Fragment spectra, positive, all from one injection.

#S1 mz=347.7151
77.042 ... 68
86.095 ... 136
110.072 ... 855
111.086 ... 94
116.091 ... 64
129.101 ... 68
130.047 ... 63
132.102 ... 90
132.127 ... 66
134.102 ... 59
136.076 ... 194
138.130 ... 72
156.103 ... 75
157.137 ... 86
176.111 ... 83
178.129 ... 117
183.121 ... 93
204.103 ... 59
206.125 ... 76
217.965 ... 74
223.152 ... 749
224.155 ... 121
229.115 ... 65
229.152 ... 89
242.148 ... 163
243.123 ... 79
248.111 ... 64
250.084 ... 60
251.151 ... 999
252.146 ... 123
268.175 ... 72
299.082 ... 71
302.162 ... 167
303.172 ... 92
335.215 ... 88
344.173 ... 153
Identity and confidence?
By mass alone: 86.095 C5H12N+. No formula scored well. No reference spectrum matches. tR 3.6 min.

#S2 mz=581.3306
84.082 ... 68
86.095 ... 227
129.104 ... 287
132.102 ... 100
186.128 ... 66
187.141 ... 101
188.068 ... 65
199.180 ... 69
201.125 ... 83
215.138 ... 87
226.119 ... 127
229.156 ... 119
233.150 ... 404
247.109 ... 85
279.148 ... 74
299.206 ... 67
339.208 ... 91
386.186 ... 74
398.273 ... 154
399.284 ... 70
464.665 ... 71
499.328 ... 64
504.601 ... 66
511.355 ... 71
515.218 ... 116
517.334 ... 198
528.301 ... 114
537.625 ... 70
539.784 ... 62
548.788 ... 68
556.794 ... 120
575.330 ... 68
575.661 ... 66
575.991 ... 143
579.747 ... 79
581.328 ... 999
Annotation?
By mass alone: 86.095 C5H12N+, 84.082 C5H10N+. No formula scored well. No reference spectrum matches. tR 3.9 min.

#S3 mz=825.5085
155.080 ... 60
227.174 ... 135
229.154 ... 42 = C11H21N2O3+
284.124 ... 175
397.206 ... 229
398.205 ... 48
468.242 ... 51
486.255 ... 999
487.256 ... 334
488.257 ... 50
595.384 ... 41
599.342 ... 222
623.373 ... 96
736.464 ... 60 = C36H62N7O9+ (loss of C3H7NO2)
737.458 ... 72 = C35H61N8O9+ (loss of C4H8O2)
746.412 ... 42
825.501 ... 252 = precursor
Best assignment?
Tentative composition C39H69N8O11+. (p = 0.76). tR 4.1 min.

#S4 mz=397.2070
86.097 ... 320 = C5H12N+
87.056 ... 50 = C3H7N2O+
87.100 ... 66
102.055 ... 52 = C4H8NO2+
110.071 ... 48 = C5H8N3+
113.068 ... 68
114.053 ... 74
120.081 ... 728 = C8H10N+
121.083 ... 104
125.076 ... 72
132.106 ... 52
141.099 ... 57
145.098 ... 70 = C6H13N2O2+
156.099 ... 109
173.094 ... 167
183.113 ... 89 = C9H15N2O2+
184.095 ... 55
201.122 ... 999 = C9H17N2O3+ (loss of C9H12N2O3)
202.121 ... 75
209.130 ... 61 = C11H17N2O2+ (loss of C7H12N2O4)
229.117 ... 342 = C10H17N2O4+ (loss of C8H12N2O2)
230.117 ... 49 = C14H16NO2+ (loss of C4H13N3O4)
249.121 ... 383
255.133 ... 75 = C12H19N2O4+ (loss of C6H10N2O2)
260.092 ... 59
272.158 ... 126 = C12H22N3O4+ (loss of C6H7NO2)
276.134 ... 95 = C14H18N3O3+ (loss of C4H11NO3)
277.116 ... 359
285.132 ... 52
302.135 ... 107 = C12H20N3O6+ (loss of C6H9N)
303.138 ... 50
313.157 ... 56
331.165 ... 96
341.157 ... 52
371.176 ... 50
372.160 ... 50
What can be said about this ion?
Tentative composition C18H29N4O6+. A better scan would help confirm this. (p = 0.85). tR 4.0 min.

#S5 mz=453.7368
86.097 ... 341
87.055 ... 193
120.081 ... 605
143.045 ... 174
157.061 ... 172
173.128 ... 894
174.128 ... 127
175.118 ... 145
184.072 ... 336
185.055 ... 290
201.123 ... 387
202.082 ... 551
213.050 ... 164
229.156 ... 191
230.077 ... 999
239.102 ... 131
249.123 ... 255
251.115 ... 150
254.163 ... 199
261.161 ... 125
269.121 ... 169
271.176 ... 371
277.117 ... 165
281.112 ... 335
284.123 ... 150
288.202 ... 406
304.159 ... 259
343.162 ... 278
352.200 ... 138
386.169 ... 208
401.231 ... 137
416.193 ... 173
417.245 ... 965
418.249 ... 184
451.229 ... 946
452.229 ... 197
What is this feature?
By mass alone: 174.128 C12H16N+, 120.081 C8H10N+, 87.055 C3H7N2O+, 86.097 C5H12N+. No formula scored well. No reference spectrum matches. tR 3.7 min.

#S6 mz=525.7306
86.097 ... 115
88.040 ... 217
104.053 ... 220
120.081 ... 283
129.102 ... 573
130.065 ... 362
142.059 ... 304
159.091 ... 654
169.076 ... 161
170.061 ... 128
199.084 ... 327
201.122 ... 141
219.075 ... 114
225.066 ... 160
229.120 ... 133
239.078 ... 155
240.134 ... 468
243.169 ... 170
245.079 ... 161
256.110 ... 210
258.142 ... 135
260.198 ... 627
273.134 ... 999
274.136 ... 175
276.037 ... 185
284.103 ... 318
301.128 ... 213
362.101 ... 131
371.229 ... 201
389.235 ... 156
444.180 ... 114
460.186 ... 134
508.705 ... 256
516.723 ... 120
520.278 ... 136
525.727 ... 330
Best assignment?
Precursor loses NH3 to 508.705. By mass alone: 142.059 C5H8N3O2+, 120.081 C8H10N+, 88.040 C3H6NO2+, 86.097 C5H12N+. No formula scored well. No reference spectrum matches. tR 3.6 min.

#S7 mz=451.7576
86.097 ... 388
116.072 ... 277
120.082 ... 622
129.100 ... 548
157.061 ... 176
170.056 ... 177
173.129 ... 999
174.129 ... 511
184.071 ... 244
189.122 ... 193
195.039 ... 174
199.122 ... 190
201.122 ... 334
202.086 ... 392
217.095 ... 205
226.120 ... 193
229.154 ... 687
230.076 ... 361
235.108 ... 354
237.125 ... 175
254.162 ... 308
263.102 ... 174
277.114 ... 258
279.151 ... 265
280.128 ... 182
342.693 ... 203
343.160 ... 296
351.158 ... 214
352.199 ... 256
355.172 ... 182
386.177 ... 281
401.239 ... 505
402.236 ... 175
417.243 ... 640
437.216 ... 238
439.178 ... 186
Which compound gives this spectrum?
By mass alone: 116.072 C5H10NO2+, 86.097 C5H12N+. No formula scored well. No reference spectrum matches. tR 3.6 min.

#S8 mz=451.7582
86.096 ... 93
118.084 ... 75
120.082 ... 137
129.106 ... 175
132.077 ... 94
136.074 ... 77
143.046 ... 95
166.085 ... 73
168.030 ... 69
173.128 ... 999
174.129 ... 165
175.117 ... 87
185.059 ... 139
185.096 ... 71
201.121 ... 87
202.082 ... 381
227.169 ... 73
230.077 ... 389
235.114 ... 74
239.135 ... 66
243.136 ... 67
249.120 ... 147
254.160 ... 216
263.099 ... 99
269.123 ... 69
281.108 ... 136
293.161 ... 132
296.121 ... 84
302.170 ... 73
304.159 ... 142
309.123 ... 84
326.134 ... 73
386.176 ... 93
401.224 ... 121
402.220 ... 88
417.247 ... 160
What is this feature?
By mass alone: 120.082 C8H10N+, 86.096 C5H12N+. No formula scored well. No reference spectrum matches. tR 3.7 min.

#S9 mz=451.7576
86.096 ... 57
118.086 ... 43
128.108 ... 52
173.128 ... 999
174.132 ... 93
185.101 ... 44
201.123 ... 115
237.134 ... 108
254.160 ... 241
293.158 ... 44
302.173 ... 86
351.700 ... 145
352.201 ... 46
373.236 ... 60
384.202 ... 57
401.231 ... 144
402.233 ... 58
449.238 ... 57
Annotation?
By mass alone: 128.108 C7H14NO+, 86.096 C5H12N+. No formula scored well. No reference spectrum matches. tR 3.8 min.

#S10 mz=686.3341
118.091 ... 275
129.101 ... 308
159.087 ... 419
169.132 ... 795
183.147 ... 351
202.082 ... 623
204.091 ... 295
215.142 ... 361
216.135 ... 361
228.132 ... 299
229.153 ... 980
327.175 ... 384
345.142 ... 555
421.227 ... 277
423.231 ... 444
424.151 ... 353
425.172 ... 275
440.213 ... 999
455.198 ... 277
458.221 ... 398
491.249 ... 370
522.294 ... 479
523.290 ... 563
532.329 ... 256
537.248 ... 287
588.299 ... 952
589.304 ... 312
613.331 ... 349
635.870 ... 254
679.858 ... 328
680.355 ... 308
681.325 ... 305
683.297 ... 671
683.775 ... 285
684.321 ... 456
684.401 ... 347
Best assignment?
No formula scored well. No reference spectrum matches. tR 3.6 min.

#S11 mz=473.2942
86.098 ... 211 = C5H12N+
110.072 ... 105 = C5H8N3+
120.078 ... 185
129.102 ... 142 = C6H13N2O+
132.102 ... 129 = C6H14NO2+
136.077 ... 174
169.134 ... 120 = C9H17N2O+
171.108 ... 91
172.120 ... 97
173.127 ... 132 = C8H17N2O2+
181.094 ... 108
182.078 ... 121
187.073 ... 92
189.086 ... 107 = C7H13N2O4+
189.124 ... 91 = C8H17N2O3+
197.130 ... 273 = C15H17+
199.182 ... 92 = C11H23N2O+
200.136 ... 100
201.123 ... 315 = C9H17N2O3+
215.138 ... 999 = C10H19N2O3+
227.107 ... 103 = C15H15O2+
229.116 ... 289 = C10H17N2O4+
229.156 ... 205 = C11H21N2O3+
230.157 ... 129
231.171 ... 133 = C11H23N2O3+
242.147 ... 99
243.132 ... 203
244.138 ... 129
245.186 ... 107 = C12H25N2O3+
246.187 ... 87 = C16H24NO+
311.169 ... 103 = C14H23N4O4+ (loss of C8H18O3)
326.179 ... 139
346.120 ... 89
383.277 ... 270
446.233 ... 90
448.223 ... 133
What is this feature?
Tentative composition C22H41N4O7+. A better scan would help confirm this. (p = 0.73). tR 3.6 min.

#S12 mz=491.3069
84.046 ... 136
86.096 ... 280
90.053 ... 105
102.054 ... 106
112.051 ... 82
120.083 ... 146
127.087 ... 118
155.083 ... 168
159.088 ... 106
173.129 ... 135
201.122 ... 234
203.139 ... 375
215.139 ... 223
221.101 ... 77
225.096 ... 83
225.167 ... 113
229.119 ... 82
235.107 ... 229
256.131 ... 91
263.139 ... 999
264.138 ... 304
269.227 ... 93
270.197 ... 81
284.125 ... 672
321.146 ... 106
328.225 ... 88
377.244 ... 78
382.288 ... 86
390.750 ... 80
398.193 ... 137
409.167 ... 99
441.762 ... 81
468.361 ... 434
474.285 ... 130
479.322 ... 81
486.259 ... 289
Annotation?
By mass alone: 127.087 C6H11N2O+, 102.054 C4H8NO2+, 86.096 C5H12N+. No formula scored well. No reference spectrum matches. tR 3.8 min.

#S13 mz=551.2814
84.081 ... 66 = C5H10N+
86.096 ... 65 = C5H12N+
110.073 ... 82
115.087 ... 83 = C5H11N2O+
120.081 ... 175 = C8H10N+
143.117 ... 46 = C7H15N2O+
158.092 ... 81 = C6H12N3O2+
166.084 ... 125
183.110 ... 75 = C4H15N4O4+
187.104 ... 53
187.158 ... 44
200.139 ... 53 = C9H18N3O2+
201.122 ... 999 = C9H17N2O3+
202.124 ... 180
228.140 ... 82
229.118 ... 321
229.153 ... 81
230.120 ... 60
236.147 ... 52
243.110 ... 164
246.116 ... 50
260.141 ... 59
266.148 ... 46
289.118 ... 78
306.143 ... 416
307.153 ... 79
323.162 ... 44
331.163 ... 47
339.187 ... 44
342.217 ... 47 = C20H28N3O2+
346.147 ... 45
356.148 ... 56
369.174 ... 135
441.299 ... 51
462.229 ... 74
493.205 ... 104 = C21H29N6O8+ (loss of C4H10)
Best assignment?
Ion C25H39N6O8+, likely [M+H]+ of C25H38N6O8; structure open. (p = 0.79). tR 3.6 min.

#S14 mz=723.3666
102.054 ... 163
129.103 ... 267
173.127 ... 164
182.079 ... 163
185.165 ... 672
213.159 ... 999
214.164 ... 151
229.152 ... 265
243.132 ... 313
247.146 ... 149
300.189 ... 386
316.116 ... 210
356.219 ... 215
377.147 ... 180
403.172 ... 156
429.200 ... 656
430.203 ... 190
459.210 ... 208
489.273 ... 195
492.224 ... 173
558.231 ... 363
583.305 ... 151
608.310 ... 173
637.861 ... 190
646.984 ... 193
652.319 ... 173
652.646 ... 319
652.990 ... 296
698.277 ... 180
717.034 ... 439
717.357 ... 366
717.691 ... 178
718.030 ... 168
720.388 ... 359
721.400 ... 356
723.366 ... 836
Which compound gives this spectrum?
By mass alone: 129.103 C6H13N2O+, 102.054 C4H8NO2+. No formula scored well. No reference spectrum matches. tR 3.7 min.

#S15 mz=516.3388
86.098 ... 279 = C5H12N+
95.061 ... 103 = C5H7N2+
114.093 ... 105
115.087 ... 101 = C5H11N2O+
120.079 ... 257 = C8H10N+
129.106 ... 104
132.081 ... 103 = C9H10N+
132.099 ... 142
136.076 ... 145 = C8H10NO+
143.118 ... 999 = C7H15N2O+
159.092 ... 133 = C10H11N2+
169.068 ... 109
171.112 ... 282 = C8H15N2O2+
173.129 ... 304 = C8H17N2O2+
187.145 ... 552 = C9H19N2O2+
197.133 ... 105 = C15H17+
197.166 ... 121 = C11H21N2O+
201.121 ... 275
215.138 ... 525 = C10H19N2O3+
216.138 ... 140 = C14H18NO+
221.137 ... 108
229.155 ... 362 = C11H21N2O3+
233.146 ... 539
240.095 ... 101
243.143 ... 241 = C10H19N4O3+
244.126 ... 114 = C5H18N5O6+
266.182 ... 150 = C9H24N5O4+
284.201 ... 182
308.666 ... 124
357.667 ... 109
374.196 ... 120
385.244 ... 213 = C18H33N4O5+ (loss of C6H13NO2)
401.138 ... 102
452.465 ... 115
454.291 ... 107 = C23H40N3O6+ (loss of CH6N2O)
470.710 ... 111
Identity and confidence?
Ion C24H46N5O7+, likely [M+H]+ of C24H45N5O7; structure open. Class: Carboxylic acids and derivatives. A better scan would help confirm this. (p = 0.91). tR 4.0 min.

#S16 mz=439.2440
102.052 ... 213
112.078 ... 101
116.070 ... 252 = C5H10NO2+
118.087 ... 159 = C5H12NO2+
120.081 ... 637 = C8H10N+
129.102 ... 307 = C6H13N2O+
136.080 ... 146
147.110 ... 120
156.100 ... 156
169.136 ... 174
183.164 ... 102
201.123 ... 999 = C9H17N2O3+
202.125 ... 179
211.145 ... 247 = C11H19N2O2+
215.142 ... 204 = C15H19O+
226.115 ... 138
229.154 ... 420 = C11H21N2O3+
231.121 ... 128 = C11H19O5+
234.118 ... 128
243.065 ... 97
243.109 ... 200
244.165 ... 97
256.144 ... 109
272.097 ... 99
273.213 ... 125
285.137 ... 100
302.108 ... 99
322.137 ... 102
338.209 ... 103
341.162 ... 128
355.192 ... 97
370.167 ... 99
373.158 ... 161
375.212 ... 136 = C17H31N2O7+ (loss of C5H4)
390.174 ... 154
427.212 ... 118
Annotation?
Tentative composition C22H35N2O7+. A better scan would help confirm this. (p = 0.71). tR 3.6 min.

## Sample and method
Organism: Homo sapiens
Instrument: maXis
This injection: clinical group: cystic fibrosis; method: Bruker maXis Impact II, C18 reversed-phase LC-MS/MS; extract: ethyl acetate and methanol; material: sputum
Project: Longitudinal CF Sputum Samples
MassIVE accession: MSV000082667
